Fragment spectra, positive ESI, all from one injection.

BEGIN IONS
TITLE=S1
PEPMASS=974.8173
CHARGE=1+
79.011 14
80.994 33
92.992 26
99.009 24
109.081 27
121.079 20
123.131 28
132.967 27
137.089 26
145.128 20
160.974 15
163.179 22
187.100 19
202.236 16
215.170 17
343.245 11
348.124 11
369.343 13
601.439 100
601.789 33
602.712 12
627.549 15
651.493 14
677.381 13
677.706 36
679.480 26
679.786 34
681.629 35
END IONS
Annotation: Best ion formula, uncertain: C63H108NO6+. RT = 2495 s

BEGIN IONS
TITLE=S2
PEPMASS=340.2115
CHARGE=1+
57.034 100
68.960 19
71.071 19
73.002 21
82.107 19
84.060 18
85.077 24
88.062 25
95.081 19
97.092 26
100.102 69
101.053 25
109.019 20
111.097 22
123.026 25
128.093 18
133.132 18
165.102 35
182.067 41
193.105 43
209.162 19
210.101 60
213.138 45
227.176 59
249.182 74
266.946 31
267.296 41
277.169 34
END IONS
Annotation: Best ion formula, uncertain: C18H30NO5+. RT = 2495 s

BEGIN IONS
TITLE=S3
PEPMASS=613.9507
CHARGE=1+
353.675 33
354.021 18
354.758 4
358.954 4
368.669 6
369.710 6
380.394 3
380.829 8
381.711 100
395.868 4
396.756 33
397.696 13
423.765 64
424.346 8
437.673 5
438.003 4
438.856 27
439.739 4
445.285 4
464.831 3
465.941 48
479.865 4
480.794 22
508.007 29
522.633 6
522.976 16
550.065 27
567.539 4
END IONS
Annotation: Likely inorganic or metal-containing ion. RT = 2495 s

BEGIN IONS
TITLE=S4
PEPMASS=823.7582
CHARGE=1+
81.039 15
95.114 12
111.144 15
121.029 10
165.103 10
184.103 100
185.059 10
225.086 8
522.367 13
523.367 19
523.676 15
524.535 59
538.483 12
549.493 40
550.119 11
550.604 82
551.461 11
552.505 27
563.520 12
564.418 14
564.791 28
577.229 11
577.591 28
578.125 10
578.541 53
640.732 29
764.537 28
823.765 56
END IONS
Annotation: Best ion formula, uncertain: C51H100NO6+. The selected precursor is its M+1 isotope peak. RT = 2495 s

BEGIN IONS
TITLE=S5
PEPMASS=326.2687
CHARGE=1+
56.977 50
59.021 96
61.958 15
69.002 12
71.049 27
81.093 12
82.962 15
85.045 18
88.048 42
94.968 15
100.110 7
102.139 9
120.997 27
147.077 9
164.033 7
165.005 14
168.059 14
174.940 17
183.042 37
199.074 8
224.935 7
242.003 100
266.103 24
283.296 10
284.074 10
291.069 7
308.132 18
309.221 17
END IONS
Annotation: No formula scored well. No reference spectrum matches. RT = 2495 s

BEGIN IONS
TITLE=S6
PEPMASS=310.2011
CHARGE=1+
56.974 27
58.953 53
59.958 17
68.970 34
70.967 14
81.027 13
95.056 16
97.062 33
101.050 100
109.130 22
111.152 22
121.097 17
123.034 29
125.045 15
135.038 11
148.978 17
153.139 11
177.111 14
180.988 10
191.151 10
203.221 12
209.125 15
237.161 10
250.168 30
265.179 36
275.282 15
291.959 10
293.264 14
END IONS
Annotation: Best ion formula, uncertain: C17H28NO4+. Some main peaks are unassigned, so the spectrum may be mixed. RT = 2495 s

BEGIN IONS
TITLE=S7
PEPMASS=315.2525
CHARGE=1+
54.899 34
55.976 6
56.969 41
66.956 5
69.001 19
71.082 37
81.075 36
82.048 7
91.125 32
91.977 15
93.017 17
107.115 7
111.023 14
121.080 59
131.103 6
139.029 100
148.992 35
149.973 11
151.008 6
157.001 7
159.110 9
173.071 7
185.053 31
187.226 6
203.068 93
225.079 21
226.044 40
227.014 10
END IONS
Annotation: Best ion formula, uncertain: C18H35O4+. This scan alone may not settle the call. Some main peaks are unassigned, so the spectrum may be mixed. RT = 2495 s

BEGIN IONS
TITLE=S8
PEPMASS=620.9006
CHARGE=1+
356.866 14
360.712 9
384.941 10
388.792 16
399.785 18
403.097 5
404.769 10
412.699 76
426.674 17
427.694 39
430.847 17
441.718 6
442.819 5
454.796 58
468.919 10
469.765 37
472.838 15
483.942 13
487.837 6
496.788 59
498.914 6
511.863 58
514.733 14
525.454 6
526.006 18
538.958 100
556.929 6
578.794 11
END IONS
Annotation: Likely inorganic or metal-containing ion. RT = 2496 s

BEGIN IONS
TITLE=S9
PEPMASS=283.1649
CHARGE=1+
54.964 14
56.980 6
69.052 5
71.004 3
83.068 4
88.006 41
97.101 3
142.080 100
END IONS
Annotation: Best ion formula, uncertain: C14H23N2O4+. This scan alone may not settle the call. Some main peaks are unassigned, so the spectrum may be mixed. RT = 2496 s

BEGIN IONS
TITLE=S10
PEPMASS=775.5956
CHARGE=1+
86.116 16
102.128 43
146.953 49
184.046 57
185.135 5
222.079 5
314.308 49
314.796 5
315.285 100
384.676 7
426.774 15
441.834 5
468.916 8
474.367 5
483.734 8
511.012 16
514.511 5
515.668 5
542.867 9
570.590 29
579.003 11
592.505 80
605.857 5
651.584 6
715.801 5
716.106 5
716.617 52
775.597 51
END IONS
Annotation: Best ion formula, uncertain: C42H84N2O8P+. RT = 2496 s

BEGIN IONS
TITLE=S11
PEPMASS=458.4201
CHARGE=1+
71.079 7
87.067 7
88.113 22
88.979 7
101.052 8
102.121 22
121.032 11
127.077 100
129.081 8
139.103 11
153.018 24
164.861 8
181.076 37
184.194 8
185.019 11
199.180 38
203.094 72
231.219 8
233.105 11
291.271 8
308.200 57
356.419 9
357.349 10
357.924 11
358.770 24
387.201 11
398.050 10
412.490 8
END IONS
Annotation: Best ion formula, uncertain: C27H56NO4+. Some main peaks are unassigned, so the spectrum may be mixed. RT = 2496 s

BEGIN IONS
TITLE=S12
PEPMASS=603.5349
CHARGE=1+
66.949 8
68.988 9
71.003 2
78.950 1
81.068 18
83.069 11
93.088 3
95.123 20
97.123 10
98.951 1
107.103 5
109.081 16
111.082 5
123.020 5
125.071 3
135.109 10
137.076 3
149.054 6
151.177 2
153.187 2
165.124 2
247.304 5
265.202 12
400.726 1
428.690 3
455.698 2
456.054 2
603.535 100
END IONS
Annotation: Best ion formula, uncertain: C39H71O4+. RT = 2496 s

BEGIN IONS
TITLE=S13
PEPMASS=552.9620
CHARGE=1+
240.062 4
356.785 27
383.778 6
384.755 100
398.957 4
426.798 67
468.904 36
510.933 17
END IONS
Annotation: Likely inorganic or metal-containing ion. RT = 2496 s

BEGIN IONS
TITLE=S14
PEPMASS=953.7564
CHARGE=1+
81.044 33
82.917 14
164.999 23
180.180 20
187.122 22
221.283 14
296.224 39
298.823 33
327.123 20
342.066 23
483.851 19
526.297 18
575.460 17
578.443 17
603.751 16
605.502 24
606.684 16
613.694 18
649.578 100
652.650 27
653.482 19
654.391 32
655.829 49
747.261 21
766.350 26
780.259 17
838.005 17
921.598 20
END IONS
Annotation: Best ion formula, uncertain: C61H102NaO6+. This ion alone may not settle the call. RT = 2497 s

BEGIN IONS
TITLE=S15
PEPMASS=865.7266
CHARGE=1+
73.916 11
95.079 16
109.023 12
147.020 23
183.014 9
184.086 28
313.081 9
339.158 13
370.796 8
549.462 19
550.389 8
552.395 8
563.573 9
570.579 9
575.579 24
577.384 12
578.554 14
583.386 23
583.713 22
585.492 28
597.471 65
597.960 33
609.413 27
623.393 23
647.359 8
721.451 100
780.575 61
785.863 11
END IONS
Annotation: Best ion formula, uncertain: C54H98NaO6+. This ion alone may not settle the call. RT = 2497 s

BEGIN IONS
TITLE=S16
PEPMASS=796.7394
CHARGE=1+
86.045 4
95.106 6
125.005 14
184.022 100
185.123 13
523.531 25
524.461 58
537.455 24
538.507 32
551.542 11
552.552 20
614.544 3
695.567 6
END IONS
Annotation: Best ion formula, uncertain: C49H98NO6+. Some main peaks are unassigned, so the spectrum may be mixed. RT = 2498 s

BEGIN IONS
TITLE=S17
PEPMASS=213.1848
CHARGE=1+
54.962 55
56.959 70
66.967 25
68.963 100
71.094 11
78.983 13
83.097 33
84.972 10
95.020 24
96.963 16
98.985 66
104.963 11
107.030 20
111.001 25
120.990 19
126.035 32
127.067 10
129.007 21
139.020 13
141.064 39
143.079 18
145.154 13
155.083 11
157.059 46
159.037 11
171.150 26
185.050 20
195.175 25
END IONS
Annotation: Best ion formula, uncertain: C13H25O2+. Some main peaks are unassigned, so the spectrum may be mixed. RT = 2498 s

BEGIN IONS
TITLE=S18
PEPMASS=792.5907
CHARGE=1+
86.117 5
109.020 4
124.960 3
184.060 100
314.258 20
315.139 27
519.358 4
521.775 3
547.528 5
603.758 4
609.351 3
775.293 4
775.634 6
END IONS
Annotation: Likely the lipid PC 38:4 (C46H84NO8P, [M+H-H2O]+). RT = 2499 s.
Assigned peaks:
- 184.060: C8H10NO4+

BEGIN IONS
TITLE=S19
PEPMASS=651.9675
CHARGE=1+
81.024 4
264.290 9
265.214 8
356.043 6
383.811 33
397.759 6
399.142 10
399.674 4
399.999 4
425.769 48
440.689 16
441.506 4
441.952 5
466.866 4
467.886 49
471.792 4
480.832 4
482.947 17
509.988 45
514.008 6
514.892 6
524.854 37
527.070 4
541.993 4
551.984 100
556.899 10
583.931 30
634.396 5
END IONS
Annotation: Likely inorganic or metal-containing ion. RT = 2499 s

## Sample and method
Organism: Homo sapiens
MS platform: Orbitrap Eclipse
Method: MS/MS in quadrupole linear ion trap
Material: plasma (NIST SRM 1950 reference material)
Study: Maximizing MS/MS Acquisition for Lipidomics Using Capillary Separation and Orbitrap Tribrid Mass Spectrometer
